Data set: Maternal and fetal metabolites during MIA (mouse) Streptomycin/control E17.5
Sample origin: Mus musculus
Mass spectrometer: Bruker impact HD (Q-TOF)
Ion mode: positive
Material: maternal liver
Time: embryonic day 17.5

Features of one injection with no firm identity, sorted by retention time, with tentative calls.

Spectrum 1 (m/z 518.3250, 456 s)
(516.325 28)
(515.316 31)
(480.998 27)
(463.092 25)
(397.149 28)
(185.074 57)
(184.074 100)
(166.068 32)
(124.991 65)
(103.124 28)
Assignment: Best ion formula, uncertain: C26H49NO7P+.

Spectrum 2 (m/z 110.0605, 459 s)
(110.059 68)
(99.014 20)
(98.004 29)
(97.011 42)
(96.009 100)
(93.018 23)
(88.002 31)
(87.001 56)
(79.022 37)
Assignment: Best ion formula, uncertain: C6H8NO+. Some main peaks are unassigned, so the spectrum may be mixed.

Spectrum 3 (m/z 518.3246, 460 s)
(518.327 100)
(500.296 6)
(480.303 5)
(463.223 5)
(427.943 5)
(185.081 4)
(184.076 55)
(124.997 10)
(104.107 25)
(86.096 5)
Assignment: Probably LPC 18:3, C26H48NO7P, as [M+H]+. Confidence 0.71.
Peak formulas, by exact mass: m/z 518.327 C26H49NO7P+ (precursor); m/z 184.076 C12H10NO+; m/z 104.107 C5H14NO+; m/z 86.096 C5H12N+

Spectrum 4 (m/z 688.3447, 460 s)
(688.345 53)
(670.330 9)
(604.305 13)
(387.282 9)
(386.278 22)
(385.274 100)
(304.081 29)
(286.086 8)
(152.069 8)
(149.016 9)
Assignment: Best ion formula, uncertain: C33H55NO12P+. This scan alone may not settle the call. Confidence 0.67.
Chance of each structure for C33H54NO12P [M+H]+: CCC=CCC=CCC=CCC=CCC=CCC=CCCC(=O)OC(CO)COP(=O)(O)OCCNCC1(O)OCC(O)C(O)C1O, p=0.24; CCC=CCC=CCC=CCC=CCC=CCC=CCCC(=O)OCC(O)COP(=O)(O)OCCNCC1(O)OCC(O)C(O)C1O, p=0.21; other, p=0.55
Peak formulas, by exact mass: m/z 688.345 C33H55NO12P+ (precursor); m/z 604.305 C32H47NO8P+ (CH8O4 lost)

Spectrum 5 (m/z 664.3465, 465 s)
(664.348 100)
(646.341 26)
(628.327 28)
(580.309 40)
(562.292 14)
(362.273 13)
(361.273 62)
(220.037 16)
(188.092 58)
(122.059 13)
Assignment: Likely formula C31H54NO12P ([M+H]+, ion C31H55NO12P+). This scan alone may not settle the call. Confidence 0.76.
Chance of each structure for C31H54NO12P [M+H]+: CCCCCC=CCC=CCC=CCC=CCCCC(=O)OC(CO)COP(=O)(O)OCCNCC1(O)OCC(O)C(O)C1O (in silico), p=0.09; CCCCCC=CCC=CCC=CCC=CCCCC(=O)OCC(O)COP(=O)(O)OCCNCC1(O)OCC(O)C(O)C1O (in silico), p=0.05; other, p=0.86
Peak formulas, by exact mass: m/z 646.341 C31H53NO11P+ (H2O lost); m/z 628.327 C31H51NO10P+ (2 H2O lost); m/z 562.292 C30H45NO7P+; m/z 362.273 C22H36NO3+; m/z 361.273 C23H37O3+; m/z 220.037 C7H11NO5P+; m/z 188.092 C8H14NO4+; m/z 122.059 C7H8NO+

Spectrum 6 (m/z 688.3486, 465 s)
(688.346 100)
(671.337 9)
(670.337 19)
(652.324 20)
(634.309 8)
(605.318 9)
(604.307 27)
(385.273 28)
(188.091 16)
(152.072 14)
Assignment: Best ion formula, uncertain: C33H55NO12P+. Confidence 0.60.
Chance of each structure for C33H54NO12P [M+H]+: CCC=CCC=CCC=CCC=CCC=CCC=CCCC(=O)OC(CO)COP(=O)(O)OCCNCC1(O)OCC(O)C(O)C1O, p=0.18; CCC=CCC=CCC=CCC=CCC=CCC=CCCC(=O)OCC(O)COP(=O)(O)OCCNCC1(O)OCC(O)C(O)C1O, p=0.18; other, p=0.64
Peak formulas, by exact mass: m/z 688.346 C33H55NO12P+ (precursor); m/z 670.337 C33H53NO11P+ (H2O lost); m/z 652.324 C33H51NO10P+ (2 H2O lost); m/z 604.307 C32H47NO8P+ (CH8O4 lost); m/z 188.091 C8H14NO4+; m/z 152.072 C8H10NO2+

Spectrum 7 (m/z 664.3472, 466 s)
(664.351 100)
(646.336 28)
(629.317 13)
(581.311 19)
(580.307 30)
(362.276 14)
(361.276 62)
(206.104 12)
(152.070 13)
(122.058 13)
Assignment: Likely formula C31H54NO12P ([M+H]+, ion C31H55NO12P+). This scan alone may not settle the call. Confidence 0.74.
Chance of each structure for C31H54NO12P [M+H]+: CCCCCC=CCC=CCC=CCC=CCCCC(=O)OC(CO)COP(=O)(O)OCCNCC1(O)OCC(O)C(O)C1O (in silico), p=0.09; CCCCCC=CCC=CCC=CCC=CCCCC(=O)OCC(O)COP(=O)(O)OCCNCC1(O)OCC(O)C(O)C1O (in silico), p=0.05; other, p=0.86
Peak formulas, by exact mass: m/z 664.351 C31H55NO12P+ (precursor); m/z 646.336 C31H53NO11P+ (H2O lost); m/z 581.311 C27H50O11P+ (C4H5NO lost); m/z 580.307 C30H47NO8P+ (CH8O4 lost); m/z 361.276 C23H37O3+; m/z 206.104 C8H16NO5+; m/z 152.070 C8H10NO2+

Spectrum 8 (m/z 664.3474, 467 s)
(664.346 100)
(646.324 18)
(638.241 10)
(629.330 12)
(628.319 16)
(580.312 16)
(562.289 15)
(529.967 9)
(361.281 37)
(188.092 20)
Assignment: Best ion formula, uncertain: C31H55NO12P+. This scan alone may not settle the call.
